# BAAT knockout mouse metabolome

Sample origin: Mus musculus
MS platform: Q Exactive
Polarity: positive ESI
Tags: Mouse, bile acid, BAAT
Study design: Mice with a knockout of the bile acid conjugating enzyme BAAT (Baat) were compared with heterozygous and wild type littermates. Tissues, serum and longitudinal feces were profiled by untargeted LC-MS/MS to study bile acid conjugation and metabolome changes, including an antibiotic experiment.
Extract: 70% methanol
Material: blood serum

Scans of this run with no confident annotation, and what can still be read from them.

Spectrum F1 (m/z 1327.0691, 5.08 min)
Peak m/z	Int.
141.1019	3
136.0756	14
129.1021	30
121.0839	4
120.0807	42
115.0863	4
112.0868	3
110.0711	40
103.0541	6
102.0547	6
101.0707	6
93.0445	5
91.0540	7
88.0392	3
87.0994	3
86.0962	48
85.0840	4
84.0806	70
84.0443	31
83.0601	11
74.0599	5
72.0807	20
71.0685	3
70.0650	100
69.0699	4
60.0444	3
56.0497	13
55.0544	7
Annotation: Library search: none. No formula scored well. Fragments with one fitting formula: 136.0756 C8H10NO+, 129.1021 C6H13N2O+, 110.0711 C5H8N3+, 103.0541 C8H7+, 102.0547 C4H8NO2+, 101.0707 C4H9N2O+, 93.0445 C5H5N2+, 91.0540 C7H7+, 86.0962 C5H12N+, 84.0806 C5H10N+, 84.0443 C4H6NO+, 83.0601 C4H7N2+, 74.0599 C3H8NO+, 72.0807 C4H10N+, 70.0650 C4H8N+, 56.0497 C3H6N+, 55.0544 C4H7+.

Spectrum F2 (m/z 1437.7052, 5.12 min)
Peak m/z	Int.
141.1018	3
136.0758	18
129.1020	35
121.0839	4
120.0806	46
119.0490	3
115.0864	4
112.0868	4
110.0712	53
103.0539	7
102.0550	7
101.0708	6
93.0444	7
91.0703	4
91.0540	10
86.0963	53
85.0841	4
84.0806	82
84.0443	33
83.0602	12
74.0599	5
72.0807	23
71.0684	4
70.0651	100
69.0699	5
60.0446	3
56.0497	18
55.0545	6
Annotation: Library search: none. No formula scored well. Fragments with one fitting formula: 136.0758 C8H10NO+, 129.1020 C6H13N2O+, 110.0712 C5H8N3+, 103.0539 C8H7+, 102.0550 C4H8NO2+, 101.0708 C4H9N2O+, 93.0444 C5H5N2+, 91.0540 C7H7+, 86.0963 C5H12N+, 84.0806 C5H10N+, 84.0443 C4H6NO+, 83.0602 C4H7N2+, 72.0807 C4H10N+, 70.0651 C4H8N+, 56.0497 C3H6N+, 55.0545 C4H7+.

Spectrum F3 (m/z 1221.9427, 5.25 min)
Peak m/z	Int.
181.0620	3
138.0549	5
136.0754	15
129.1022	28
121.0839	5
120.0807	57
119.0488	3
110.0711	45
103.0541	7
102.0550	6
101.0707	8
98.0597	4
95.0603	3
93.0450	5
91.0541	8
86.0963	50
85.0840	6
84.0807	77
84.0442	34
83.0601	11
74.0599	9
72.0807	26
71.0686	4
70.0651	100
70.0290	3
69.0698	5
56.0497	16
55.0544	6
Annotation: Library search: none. No formula scored well. Fragments with one fitting formula: 136.0754 C8H10NO+, 129.1022 C6H13N2O+, 110.0711 C5H8N3+, 103.0541 C8H7+, 102.0550 C4H8NO2+, 101.0707 C4H9N2O+, 91.0541 C7H7+, 86.0963 C5H12N+, 84.0807 C5H10N+, 84.0442 C4H6NO+, 83.0601 C4H7N2+, 74.0599 C3H8NO+, 72.0807 C4H10N+, 70.0651 C4H8N+, 69.0698 C5H9+, 56.0497 C3H6N+, 55.0544 C4H7+.

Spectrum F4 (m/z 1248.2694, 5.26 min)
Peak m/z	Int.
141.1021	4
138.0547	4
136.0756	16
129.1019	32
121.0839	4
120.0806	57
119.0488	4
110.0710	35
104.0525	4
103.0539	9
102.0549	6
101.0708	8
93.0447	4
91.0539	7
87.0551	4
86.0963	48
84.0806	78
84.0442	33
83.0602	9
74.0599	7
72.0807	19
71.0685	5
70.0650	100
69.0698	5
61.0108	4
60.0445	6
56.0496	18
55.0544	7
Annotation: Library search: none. No formula scored well. Fragments with one fitting formula: 136.0756 C8H10NO+, 129.1019 C6H13N2O+, 110.0710 C5H8N3+, 103.0539 C8H7+, 102.0549 C4H8NO2+, 101.0708 C4H9N2O+, 91.0539 C7H7+, 86.0963 C5H12N+, 84.0806 C5H10N+, 84.0442 C4H6NO+, 83.0602 C4H7N2+, 74.0599 C3H8NO+, 72.0807 C4H10N+, 70.0650 C4H8N+, 60.0445 C2H6NO+, 56.0496 C3H6N+, 55.0544 C4H7+.

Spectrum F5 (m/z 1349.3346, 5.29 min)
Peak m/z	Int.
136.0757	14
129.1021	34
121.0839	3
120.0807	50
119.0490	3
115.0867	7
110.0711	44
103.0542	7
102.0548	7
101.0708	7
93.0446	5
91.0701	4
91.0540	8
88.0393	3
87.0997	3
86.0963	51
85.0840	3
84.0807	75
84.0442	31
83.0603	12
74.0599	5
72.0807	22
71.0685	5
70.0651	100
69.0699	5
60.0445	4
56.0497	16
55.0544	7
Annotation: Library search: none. No formula scored well. Fragments with one fitting formula: 136.0757 C8H10NO+, 129.1021 C6H13N2O+, 115.0867 C5H11N2O+, 110.0711 C5H8N3+, 103.0542 C8H7+, 102.0548 C4H8NO2+, 101.0708 C4H9N2O+, 93.0446 C5H5N2+, 91.0540 C7H7+, 86.0963 C5H12N+, 84.0807 C5H10N+, 84.0442 C4H6NO+, 83.0603 C4H7N2+, 74.0599 C3H8NO+, 72.0807 C4H10N+, 70.0651 C4H8N+, 69.0699 C5H9+, 56.0497 C3H6N+, 55.0544 C4H7+.

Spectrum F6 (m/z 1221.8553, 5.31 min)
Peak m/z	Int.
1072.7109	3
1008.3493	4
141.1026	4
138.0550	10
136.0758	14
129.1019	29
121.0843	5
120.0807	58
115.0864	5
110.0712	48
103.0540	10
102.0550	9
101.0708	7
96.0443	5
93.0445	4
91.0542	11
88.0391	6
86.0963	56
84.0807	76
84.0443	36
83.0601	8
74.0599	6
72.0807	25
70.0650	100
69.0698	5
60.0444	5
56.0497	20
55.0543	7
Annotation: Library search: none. No formula scored well. Fragments with one fitting formula: 138.0550 C7H8NO2+, 136.0758 C8H10NO+, 129.1019 C6H13N2O+, 115.0864 C5H11N2O+, 110.0712 C5H8N3+, 103.0540 C8H7+, 102.0550 C4H8NO2+, 101.0708 C4H9N2O+, 91.0542 C7H7+, 88.0391 C3H6NO2+, 86.0963 C5H12N+, 84.0807 C5H10N+, 84.0443 C4H6NO+, 83.0601 C4H7N2+, 74.0599 C3H8NO+, 72.0807 C4H10N+, 70.0650 C4H8N+, 69.0698 C5H9+, 56.0497 C3H6N+, 55.0543 C4H7+.

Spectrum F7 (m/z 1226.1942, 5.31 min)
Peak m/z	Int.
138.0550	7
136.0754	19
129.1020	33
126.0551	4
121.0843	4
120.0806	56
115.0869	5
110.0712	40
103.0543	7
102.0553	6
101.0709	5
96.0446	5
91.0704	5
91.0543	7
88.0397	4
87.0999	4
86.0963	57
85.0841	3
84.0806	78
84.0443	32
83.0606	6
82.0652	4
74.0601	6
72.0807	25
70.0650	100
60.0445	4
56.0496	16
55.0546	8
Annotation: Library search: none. No formula scored well. Fragments with one fitting formula: 138.0550 C7H8NO2+, 136.0754 C8H10NO+, 129.1020 C6H13N2O+, 110.0712 C5H8N3+, 103.0543 C8H7+, 102.0553 C4H8NO2+, 91.0543 C7H7+, 86.0963 C5H12N+, 84.0806 C5H10N+, 84.0443 C4H6NO+, 83.0606 C4H7N2+, 74.0601 C3H8NO+, 72.0807 C4H10N+, 70.0650 C4H8N+, 56.0496 C3H6N+, 55.0546 C4H7+.

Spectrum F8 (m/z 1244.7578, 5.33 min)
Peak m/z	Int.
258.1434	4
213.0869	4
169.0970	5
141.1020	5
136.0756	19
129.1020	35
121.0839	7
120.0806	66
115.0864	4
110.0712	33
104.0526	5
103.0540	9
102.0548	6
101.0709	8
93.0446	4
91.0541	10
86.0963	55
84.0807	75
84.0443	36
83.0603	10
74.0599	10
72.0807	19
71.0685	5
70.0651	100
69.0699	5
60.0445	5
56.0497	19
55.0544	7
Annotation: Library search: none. No formula scored well. Fragments with one fitting formula: 136.0756 C8H10NO+, 129.1020 C6H13N2O+, 110.0712 C5H8N3+, 103.0540 C8H7+, 102.0548 C4H8NO2+, 101.0709 C4H9N2O+, 91.0541 C7H7+, 86.0963 C5H12N+, 84.0807 C5H10N+, 84.0443 C4H6NO+, 83.0603 C4H7N2+, 74.0599 C3H8NO+, 72.0807 C4H10N+, 70.0651 C4H8N+, 69.0699 C5H9+, 56.0497 C3H6N+, 55.0544 C4H7+.
